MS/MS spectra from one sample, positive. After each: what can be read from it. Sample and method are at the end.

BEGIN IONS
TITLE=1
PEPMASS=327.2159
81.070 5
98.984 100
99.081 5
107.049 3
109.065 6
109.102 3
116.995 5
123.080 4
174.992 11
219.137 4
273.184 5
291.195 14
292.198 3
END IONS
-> Low-mass fragments fit 109.065 C7H9O+, 99.081 C6H11O+. RT = 11.5 min

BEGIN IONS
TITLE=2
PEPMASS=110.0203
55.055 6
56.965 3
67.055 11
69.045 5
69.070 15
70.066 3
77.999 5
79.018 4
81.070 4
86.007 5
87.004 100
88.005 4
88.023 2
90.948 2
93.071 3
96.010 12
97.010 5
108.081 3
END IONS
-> Unknown. RT = 11.5 min

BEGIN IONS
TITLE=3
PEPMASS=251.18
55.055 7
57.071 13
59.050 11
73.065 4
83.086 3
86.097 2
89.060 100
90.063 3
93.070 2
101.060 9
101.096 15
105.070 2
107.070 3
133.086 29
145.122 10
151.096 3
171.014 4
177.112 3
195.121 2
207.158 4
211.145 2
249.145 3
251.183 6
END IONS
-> Low-mass fragments fit 101.096 C6H13O+, 89.060 C4H9O2+, 57.071 C4H9+. RT = 11.5 min

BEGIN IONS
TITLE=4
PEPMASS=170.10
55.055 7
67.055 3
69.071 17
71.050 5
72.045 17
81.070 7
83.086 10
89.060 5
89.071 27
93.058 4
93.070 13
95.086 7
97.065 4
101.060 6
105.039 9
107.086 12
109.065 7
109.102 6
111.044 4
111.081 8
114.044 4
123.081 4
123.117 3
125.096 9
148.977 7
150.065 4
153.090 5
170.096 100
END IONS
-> Low-mass fragments fit 93.070 C7H9+, 89.071 C3H9N2O+, 69.071 C5H9+. RT = 11.5 min

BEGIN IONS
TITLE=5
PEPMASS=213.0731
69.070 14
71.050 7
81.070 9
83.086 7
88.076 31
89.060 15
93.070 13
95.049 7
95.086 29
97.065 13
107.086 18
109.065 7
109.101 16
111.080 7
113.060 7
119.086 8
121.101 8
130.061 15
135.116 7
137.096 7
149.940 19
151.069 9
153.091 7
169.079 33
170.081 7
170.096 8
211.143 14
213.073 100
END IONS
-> Low-mass fragments fit 97.065 C6H9O+, 89.060 C4H9O2+, 69.070 C5H9+. RT = 11.6 min

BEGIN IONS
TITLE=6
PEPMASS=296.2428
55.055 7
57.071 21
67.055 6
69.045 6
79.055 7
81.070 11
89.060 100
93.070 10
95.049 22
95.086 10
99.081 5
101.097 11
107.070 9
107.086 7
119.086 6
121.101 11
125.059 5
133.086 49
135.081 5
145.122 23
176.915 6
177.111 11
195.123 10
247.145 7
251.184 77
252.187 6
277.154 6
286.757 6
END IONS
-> Low-mass fragments fit 95.049 C6H7O+, 89.060 C4H9O2+, 57.071 C4H9+. RT = 11.6 min

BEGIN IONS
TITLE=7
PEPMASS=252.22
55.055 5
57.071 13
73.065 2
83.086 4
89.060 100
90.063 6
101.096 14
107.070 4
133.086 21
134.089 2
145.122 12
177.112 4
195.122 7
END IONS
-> Unassigned. RT = 11.6 min

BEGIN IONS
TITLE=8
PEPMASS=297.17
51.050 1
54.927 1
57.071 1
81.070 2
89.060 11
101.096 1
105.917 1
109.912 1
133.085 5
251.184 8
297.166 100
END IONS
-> Low-mass fragments fit 89.060 C4H9O2+, 81.070 C6H9+, 57.071 C4H9+. RT = 11.6 min

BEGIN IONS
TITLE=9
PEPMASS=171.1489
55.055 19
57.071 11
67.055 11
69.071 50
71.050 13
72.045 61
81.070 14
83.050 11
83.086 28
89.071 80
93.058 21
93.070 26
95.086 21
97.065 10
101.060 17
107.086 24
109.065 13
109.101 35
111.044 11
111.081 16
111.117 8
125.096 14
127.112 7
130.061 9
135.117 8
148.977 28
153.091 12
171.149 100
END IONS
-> Low-mass fragments fit 89.071 C3H9N2O+, 72.045 C3H6NO+, 69.071 C5H9+. RT = 11.6 min

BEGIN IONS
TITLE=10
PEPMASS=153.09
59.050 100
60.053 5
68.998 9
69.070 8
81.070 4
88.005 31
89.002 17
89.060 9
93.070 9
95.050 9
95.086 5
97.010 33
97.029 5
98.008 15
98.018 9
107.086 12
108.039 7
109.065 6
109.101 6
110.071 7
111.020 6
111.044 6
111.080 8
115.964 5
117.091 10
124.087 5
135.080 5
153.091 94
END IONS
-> Low-mass fragments fit 107.086 C8H11+, 95.050 C6H7O+, 59.050 C3H7O+. RT = 11.6 min

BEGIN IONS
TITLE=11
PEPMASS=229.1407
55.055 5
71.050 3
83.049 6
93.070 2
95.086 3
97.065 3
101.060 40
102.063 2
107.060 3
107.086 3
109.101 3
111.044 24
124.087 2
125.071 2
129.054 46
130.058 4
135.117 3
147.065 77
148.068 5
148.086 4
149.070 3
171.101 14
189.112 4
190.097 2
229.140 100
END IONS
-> No annotation. RT = 11.6 min

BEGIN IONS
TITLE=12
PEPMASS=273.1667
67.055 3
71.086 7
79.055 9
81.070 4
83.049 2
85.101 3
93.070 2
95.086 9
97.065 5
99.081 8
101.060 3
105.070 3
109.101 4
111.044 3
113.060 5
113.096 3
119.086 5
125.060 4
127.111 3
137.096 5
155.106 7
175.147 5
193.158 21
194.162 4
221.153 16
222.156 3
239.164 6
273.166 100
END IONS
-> Low-mass fragments fit 95.086 C7H11+, 79.055 C6H7+, 71.086 C5H11+. RT = 11.6 min

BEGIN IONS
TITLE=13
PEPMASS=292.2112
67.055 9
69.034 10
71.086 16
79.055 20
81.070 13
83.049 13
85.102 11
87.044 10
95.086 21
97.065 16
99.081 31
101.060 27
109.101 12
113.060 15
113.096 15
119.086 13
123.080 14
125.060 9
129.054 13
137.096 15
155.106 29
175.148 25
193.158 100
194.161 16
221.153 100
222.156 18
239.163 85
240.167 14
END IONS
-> Low-mass fragments fit 101.060 C5H9O2+, 99.081 C6H11O+, 95.086 C7H11+. RT = 11.6 min

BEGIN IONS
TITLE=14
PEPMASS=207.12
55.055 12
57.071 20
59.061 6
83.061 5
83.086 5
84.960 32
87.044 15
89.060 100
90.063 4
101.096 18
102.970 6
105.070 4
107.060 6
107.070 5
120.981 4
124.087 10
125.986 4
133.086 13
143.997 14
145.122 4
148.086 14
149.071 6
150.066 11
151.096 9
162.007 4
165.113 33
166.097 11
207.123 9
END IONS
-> Low-mass fragments fit 124.087 C6H10N3+, 57.071 C4H9+, 55.055 C4H7+. RT = 11.6 min

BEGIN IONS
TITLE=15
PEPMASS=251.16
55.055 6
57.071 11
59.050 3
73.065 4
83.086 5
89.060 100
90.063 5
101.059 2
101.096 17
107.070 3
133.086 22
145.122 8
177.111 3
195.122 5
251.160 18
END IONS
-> Low-mass fragments fit 101.096 C6H13O+, 89.060 C4H9O2+, 57.071 C4H9+. RT = 11.6 min

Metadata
Organism or sample type: Streptomyces griseoflavus
Instrument: Q Exactive
Study design: LC-MS analysis of a liquid chromatography purified hormaomycin sample from Streptomyces griseoflavus W384. The single run serves as a reference for the natural product hormaomycin.
Preparation in this study: LC-purified hormaomycin analysed on a Q Exactive mass spectrometer.
This injection: method: Q Exactive; run type: standard; strain: W384; material: hormaomycin (LC purified)
Dataset: hormaomycin (Streptomyces griseoflavus W384)
